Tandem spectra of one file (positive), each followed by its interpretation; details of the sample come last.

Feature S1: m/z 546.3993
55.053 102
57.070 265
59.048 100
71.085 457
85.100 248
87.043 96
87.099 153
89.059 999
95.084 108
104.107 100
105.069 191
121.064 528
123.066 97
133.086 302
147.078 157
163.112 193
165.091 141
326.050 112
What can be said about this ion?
Ion C29H56NO8+, likely [M+NH4]+ of C29H52O8; structure open. Confidence 0.79. Retention 260 s.
Peak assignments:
  57.070 C4H9+
  59.048 C3H7O+
  71.085 C5H11+
  121.064 C8H9O+
  163.112 C11H15O+
  165.091 C10H13O2+
Possible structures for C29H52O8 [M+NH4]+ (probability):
  CCCCCCCCCc1ccc(OCCOCCOCCOCCOCCOCCOCCO)cc1 0.20
  none of these 0.80

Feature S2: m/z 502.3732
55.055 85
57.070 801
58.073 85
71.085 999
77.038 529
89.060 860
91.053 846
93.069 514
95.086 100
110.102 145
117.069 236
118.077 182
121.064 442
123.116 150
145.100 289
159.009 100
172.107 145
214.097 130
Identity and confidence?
Tentative composition C27H52NO7+. A better scan would help confirm this. Confidence 0.82. Retention 261 s.
Peak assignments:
  55.055 C4H7+
  57.070 C4H9+
  71.085 C5H11+
  77.038 C6H5+
  91.053 C7H7+
  93.069 C7H9+
  95.086 C7H11+
  117.069 C9H9+
  118.077 C9H10+•
  121.064 C8H9O+
  123.116 C9H15+
Possible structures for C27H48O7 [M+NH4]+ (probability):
  CCCCCCCCCc1ccc(OCCOCCOCCOCCOCCOCCO)cc1 0.27
  CCCCCCCCCc1ccccc1OCCOCCOCCOCCOCCOCCO 0.14
  CCCCCCC(C)(C)c1ccc(OCCOCCOCCOCCOCCOCCO)cc1 0.03
  none of these 0.56

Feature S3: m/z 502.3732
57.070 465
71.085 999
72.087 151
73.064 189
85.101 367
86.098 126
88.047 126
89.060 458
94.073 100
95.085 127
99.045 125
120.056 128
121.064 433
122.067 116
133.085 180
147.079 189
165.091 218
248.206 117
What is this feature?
Tentative composition C27H52NO7+. Confidence 0.84. Retention 262 s.
Peak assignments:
  57.070 C4H9+
  71.085 C5H11+
  85.101 C6H13+
  95.085 C7H11+
  99.045 C5H7O2+
  121.064 C8H9O+
  147.079 C10H11O+
  165.091 C10H13O2+
Possible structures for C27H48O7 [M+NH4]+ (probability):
  CCCCCCCCCc1ccc(OCCOCCOCCOCCOCCOCCO)cc1 0.38
  CCCCCCCCCc1ccccc1OCCOCCOCCOCCOCCOCCO 0.20
  CCCCCCC(C)(C)c1ccc(OCCOCCOCCOCCOCCOCCO)cc1 0.05
  none of these 0.37

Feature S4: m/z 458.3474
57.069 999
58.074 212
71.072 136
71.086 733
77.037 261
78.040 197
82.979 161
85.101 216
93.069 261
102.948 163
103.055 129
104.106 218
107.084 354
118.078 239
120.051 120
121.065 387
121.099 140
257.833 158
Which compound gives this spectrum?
Tentative composition C25H48NO6+. Confidence 0.60. Retention 262 s.
Peak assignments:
  57.069 C4H9+
  71.086 C5H11+
  85.101 C6H13+
  93.069 C7H9+
  118.078 C9H10+•
  121.065 C8H9O+

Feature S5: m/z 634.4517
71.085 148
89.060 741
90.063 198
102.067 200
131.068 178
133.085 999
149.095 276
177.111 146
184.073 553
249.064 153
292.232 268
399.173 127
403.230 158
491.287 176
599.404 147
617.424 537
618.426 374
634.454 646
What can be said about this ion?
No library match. No confident formula. Precursor loses NH3 to 617.424. By mass alone: 89.060 C4H9O2+, 71.085 C5H11+. Commonly read as 89.060 (polyethylene glycol unit), though other structures fit. Retention 263 s.

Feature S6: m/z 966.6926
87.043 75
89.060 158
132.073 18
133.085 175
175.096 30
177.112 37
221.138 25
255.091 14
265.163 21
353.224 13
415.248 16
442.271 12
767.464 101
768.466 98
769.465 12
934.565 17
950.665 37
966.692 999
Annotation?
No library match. No confident formula. By mass alone: 89.060 C4H9O2+, 87.043 C4H7O2+. Commonly read as 89.060 (polyethylene glycol unit), though other structures fit. Retention 284 s.

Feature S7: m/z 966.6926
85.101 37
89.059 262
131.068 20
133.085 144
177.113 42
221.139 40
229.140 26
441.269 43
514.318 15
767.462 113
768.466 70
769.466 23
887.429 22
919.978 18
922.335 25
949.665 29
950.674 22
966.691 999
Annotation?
Tentative composition C47H100NO18+. Confidence 0.58. Retention 285 s.
Peak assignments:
  85.101 C6H13+
  89.059 C4H9O2+
  133.085 C6H13O3+
  177.113 C8H17O4+
  221.139 C10H21O5+
  441.269 C20H41O10+
  514.318 C30H44NO6+
  767.462 C34H71O18+ (C13H29N lost)
  949.665 C47H97O18+ (NH3 lost)
  966.691 precursor
Possible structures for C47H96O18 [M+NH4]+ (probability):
  CCCCCCCCCCCCCOCCOCCOCCOCCOCCOCCOCCOCCOCCOCCOCCOCCOCCOCCOCCOCCOCCO 0.14
  CC(C)CCCCCCCCCCOCCOCCOCCOCCOCCOCCOCCOCCOCCOCCOCCOCCOCCOCCOCCOCCOCCO 0.10
  none of these 0.76

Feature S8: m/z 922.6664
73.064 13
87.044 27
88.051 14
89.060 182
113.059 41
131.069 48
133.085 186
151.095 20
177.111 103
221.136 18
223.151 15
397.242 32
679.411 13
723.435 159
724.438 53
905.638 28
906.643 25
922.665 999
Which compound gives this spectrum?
Ion C45H96NO17+, likely [M+NH4]+ of C45H92O17; structure open. A better scan would help confirm this. Confidence 0.80. Retention 287 s.
Peak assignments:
  87.044 C4H7O2+
  89.060 C4H9O2+
  113.059 C6H9O2+
  397.242 C18H37O9+
  679.411 C30H63O16+
  723.435 C32H67O17+ (C13H29N lost)
  905.638 C45H93O17+ (NH3 lost)
  922.665 precursor
Possible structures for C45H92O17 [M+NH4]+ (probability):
  CCCCCCCCCCCCCOCCOCCOCCOCCOCCOCCOCCOCCOCCOCCOCCOCCOCCOCCOCCOCCO 0.30
  none of these 0.70

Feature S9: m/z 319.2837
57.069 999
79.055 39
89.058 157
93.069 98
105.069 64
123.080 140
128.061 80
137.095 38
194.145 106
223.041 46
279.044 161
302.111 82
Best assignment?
[M+H]+ of C18H38O4; a weak lead is Triethylene Glycol Monododecyl Ether, CCCCCCCCCCCCOCCOCCOCCO or something close to it. Confidence 0.56. Retention 291 s.
Peak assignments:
  57.069 C4H9+
  93.069 C7H9+
  123.080 C8H11O+ (C10H28O3 lost)
Possible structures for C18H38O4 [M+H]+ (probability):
  Triethylene Glycol Monododecyl Ether, CCCCCCCCCCCCOCCOCCOCCO 0.56
  none of these 0.44

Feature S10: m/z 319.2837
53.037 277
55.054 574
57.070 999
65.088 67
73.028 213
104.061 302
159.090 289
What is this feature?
[M+H]+ of C18H38O4; a weak lead is Triethylene Glycol Monododecyl Ether, CCCCCCCCCCCCOCCOCCOCCO or something close to it. Confidence 0.59. Retention 291 s.
Peak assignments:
  55.054 C4H7+
  57.070 C4H9+
  73.028 C3H5O2+
Possible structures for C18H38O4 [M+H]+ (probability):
  Triethylene Glycol Monododecyl Ether, CCCCCCCCCCCCOCCOCCOCCO 0.49
  none of these 0.51

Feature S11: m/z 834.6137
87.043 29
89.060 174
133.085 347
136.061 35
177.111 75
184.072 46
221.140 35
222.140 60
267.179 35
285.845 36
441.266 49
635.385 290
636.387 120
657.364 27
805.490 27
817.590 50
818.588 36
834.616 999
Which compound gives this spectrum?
Ion C41H88NO15+, likely [M+NH4]+ of C41H84O15; structure open. Class: Organooxygen compounds. A better scan would help confirm this. Confidence 0.77. Retention 292 s.
Peak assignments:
  89.060 C4H9O2+
  133.085 C6H13O3+
  177.111 C8H17O4+
  184.072 C9H12O4+•
  221.140 C13H19NO2+•
  222.140 C17H18+•
  267.179 C12H27O6+
  635.385 C28H59O15+ (C13H29N lost)
  817.590 C41H85O15+ (NH3 lost)
  834.616 precursor
Possible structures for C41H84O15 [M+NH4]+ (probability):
  CCCCCCCCCCCCCOCCOCCOCCOCCOCCOCCOCCOCCOCCOCCOCCOCCOCCOCCO 0.22
  CC(C)CCCCCCCCCCOCCOCCOCCOCCOCCOCCOCCOCCOCCOCCOCCOCCOCCOCCO 0.05
  none of these 0.73

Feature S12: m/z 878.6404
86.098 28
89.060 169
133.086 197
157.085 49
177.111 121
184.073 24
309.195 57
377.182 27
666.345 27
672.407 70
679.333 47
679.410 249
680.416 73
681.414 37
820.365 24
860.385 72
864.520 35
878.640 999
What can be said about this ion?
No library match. No confident formula. By mass alone: 133.086 C6H13O3+, 89.060 C4H9O2+. Commonly read as 133.086 (polyethylene glycol unit), 89.060 (polyethylene glycol unit), though other structures fit. Retention 292 s.

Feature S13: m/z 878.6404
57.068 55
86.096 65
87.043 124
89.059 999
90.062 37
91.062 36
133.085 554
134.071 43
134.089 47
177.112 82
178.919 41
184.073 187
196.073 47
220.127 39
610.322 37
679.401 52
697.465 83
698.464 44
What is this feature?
Tentative composition C43H92NO16+. Confidence 0.62. Retention 292 s.
Peak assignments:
  89.059 C4H9O2+
  133.085 C6H13O3+
  177.112 C8H17O4+
  184.073 C9H12O4+•
Possible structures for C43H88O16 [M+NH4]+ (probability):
  CCCCCCCCCCCCCOCCOCCOCCOCCOCCOCCOCCOCCOCCOCCOCCOCCOCCOCCOCCO 0.33
  none of these 0.67

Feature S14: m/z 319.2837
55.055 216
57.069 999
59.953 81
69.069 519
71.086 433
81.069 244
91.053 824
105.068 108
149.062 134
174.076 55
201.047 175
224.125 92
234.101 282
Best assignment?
Ion formula C18H39O4+; adduct and structure open. Retention 292 s.

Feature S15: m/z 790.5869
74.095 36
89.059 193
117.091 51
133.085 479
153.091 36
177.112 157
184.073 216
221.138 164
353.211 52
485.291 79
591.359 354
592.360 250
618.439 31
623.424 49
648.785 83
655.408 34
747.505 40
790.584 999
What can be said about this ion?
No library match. No confident formula. By mass alone: 117.091 C6H13O2+, 89.059 C4H9O2+. Commonly read as 89.059 (polyethylene glycol unit), though other structures fit. Retention 293 s.

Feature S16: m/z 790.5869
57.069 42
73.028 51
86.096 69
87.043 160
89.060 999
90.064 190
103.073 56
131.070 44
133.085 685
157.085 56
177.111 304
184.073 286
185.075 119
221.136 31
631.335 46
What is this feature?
Tentative composition C39H84NO14+. A better scan would help confirm this. Confidence 0.73. Retention 293 s.
Peak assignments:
  57.069 C4H9+
  73.028 C3H5O2+
  89.060 C4H9O2+
  131.070 C6H11O3+
  133.085 C6H13O3+
  157.085 C8H13O3+
  177.111 C8H17O4+
  184.073 C9H12O4+•
Possible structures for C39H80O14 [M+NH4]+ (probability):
  CCCCCCCCCCCCCOCCOCCOCCOCCOCCOCCOCCOCCOCCOCCOCCOCCOCCO 0.19
  none of these 0.81

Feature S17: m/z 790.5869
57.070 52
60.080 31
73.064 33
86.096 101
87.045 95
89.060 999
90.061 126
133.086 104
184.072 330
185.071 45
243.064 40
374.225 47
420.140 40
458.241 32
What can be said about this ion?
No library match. No confident formula. By mass alone: 133.086 C6H13O3+, 89.060 C4H9O2+, 86.096 C5H12N+, 57.070 C4H9+. Commonly read as 89.060 (polyethylene glycol unit), though other structures fit. Retention 293 s.

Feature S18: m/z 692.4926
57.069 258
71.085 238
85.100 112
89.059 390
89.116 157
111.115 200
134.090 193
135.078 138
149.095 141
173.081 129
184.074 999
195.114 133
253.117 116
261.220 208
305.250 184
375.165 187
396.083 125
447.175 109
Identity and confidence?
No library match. No confident formula. By mass alone: 89.059 C4H9O2+, 71.085 C5H11+, 57.069 C4H9+. Commonly read as 89.059 (polyethylene glycol unit), though other structures fit. Retention 295 s.

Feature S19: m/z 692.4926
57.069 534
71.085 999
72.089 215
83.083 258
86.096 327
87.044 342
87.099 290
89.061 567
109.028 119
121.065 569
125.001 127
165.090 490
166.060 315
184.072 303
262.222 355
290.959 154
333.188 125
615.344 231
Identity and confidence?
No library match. No confident formula. By mass alone: 87.044 C4H7O2+, 86.096 C5H12N+, 71.085 C5H11+, 57.069 C4H9+. Retention 295 s.

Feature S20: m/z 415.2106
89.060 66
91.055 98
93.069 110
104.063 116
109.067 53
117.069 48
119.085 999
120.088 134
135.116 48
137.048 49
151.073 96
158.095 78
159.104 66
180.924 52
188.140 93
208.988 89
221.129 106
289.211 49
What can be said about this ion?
Tentative composition C22H32NaO6+. Confidence 0.58. Retention 296 s.
Peak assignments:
  91.055 C7H7+
  117.069 C9H9+
  119.085 C9H11+
  135.116 C10H15+
  151.073 C7H12NaO2+

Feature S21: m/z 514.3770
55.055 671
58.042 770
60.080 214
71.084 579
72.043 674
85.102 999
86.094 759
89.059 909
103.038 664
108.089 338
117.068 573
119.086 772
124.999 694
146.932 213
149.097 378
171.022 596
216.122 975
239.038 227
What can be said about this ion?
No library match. No confident formula. By mass alone: 119.086 C9H11+, 103.038 C4H7O3+, 89.059 C4H9O2+, 85.102 C6H13+, 60.080 C3H10N+. Commonly read as 89.059 (polyethylene glycol unit), though other structures fit. Retention 296 s.

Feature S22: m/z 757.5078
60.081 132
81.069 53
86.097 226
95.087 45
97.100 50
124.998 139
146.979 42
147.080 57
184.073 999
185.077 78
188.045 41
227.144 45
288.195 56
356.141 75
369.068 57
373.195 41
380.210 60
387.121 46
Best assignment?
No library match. No confident formula. By mass alone: 86.097 C5H12N+, 81.069 C6H9+, 60.081 C3H10N+. Retention 297 s.

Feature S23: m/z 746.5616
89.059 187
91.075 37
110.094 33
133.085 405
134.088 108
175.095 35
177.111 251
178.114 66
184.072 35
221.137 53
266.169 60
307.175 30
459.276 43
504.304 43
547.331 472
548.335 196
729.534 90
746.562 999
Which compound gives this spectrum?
Ion C37H80NO13+, likely [M+NH4]+ of C37H76O13; structure open. Class: Organooxygen compounds. Confidence 0.73. Retention 298 s.
Peak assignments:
  89.059 C4H9O2+
  91.075 C4H11O2+
  133.085 C6H13O3+
  177.111 C8H17O4+
  221.137 C10H21O5+
  307.175 C14H27O7+
  504.304 C21H46NO12+
  547.331 C24H51O13+ (C13H29N lost)
  729.534 C37H77O13+ (NH3 lost)
  746.562 precursor
Possible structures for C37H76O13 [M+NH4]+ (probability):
  CCCCCCCCCCCCCOCCOCCOCCOCCOCCOCCOCCOCCOCCOCCOCCOCCO 0.09
  CCCCCCCCCCCC(C)OCCOCCOCCOCCOCCOCCOCCOCCOCCOCCOCCOCCO (in silico) 0.06
  none of these 0.85

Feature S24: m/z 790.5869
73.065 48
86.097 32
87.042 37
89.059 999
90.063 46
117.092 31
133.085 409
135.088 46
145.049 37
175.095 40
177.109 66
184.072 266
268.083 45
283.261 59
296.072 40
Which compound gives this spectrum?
Ion C39H84NO14+, likely [M+NH4]+ of C39H80O14; structure open. A better scan would help confirm this. Confidence 0.70. Retention 298 s.
Peak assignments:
  73.065 C4H9O+
  89.059 C4H9O2+
  133.085 C6H13O3+
  184.072 C9H12O4+•
  268.083 C12H14NO6+
Possible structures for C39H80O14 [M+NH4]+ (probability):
  CCCCCCCCCCCCCOCCOCCOCCOCCOCCOCCOCCOCCOCCOCCOCCOCCOCCO 0.19
  none of these 0.81

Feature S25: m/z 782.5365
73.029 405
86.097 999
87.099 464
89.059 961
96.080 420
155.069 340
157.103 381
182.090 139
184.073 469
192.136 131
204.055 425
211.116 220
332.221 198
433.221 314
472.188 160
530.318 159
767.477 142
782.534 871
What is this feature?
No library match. No confident formula. By mass alone: 96.080 C6H10N+, 89.059 C4H9O2+, 86.097 C5H12N+, 73.029 C3H5O2+. Commonly read as 89.059 (polyethylene glycol unit), though other structures fit. Retention 298 s.

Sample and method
Sample origin: Tunicata
Mass spectrometer: 6545 Q-TOF LC/MS
Preparation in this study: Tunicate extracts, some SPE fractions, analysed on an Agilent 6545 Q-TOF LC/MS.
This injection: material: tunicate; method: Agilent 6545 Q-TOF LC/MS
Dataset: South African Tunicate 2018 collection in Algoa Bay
